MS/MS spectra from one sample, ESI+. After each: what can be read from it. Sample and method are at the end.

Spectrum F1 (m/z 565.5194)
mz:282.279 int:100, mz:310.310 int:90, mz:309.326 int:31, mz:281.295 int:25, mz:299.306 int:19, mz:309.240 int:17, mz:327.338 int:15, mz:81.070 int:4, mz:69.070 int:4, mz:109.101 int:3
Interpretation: Ion formula probably C36H69O4+. This spectrum alone may not be enough to confirm it. Much of the strong signal is not assigned to this ion. Observed at 10.9 min.

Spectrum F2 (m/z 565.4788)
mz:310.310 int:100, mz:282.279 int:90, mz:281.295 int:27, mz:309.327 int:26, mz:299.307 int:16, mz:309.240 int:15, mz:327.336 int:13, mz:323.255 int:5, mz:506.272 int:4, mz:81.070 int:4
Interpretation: Ranked ion formulas (unconfirmed): C30H65N2O7+ 0.13. Observed at 10.9 min.

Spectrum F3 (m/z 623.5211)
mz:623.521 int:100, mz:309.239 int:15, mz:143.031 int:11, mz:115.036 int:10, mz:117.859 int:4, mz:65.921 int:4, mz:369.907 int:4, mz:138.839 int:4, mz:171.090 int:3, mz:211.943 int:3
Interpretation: Ion formula probably C36H72NaO6+. Observed at 10.6 min.
Peaks: 623.521 = C36H72NaO6+ (precursor); 309.239 = C17H34NaO3+; 143.031 = C4H8NaO4+; 115.036 = C3H8NaO3+

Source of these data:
Source given for the study: environmental samples
Instrument: Q Exactive
Preparation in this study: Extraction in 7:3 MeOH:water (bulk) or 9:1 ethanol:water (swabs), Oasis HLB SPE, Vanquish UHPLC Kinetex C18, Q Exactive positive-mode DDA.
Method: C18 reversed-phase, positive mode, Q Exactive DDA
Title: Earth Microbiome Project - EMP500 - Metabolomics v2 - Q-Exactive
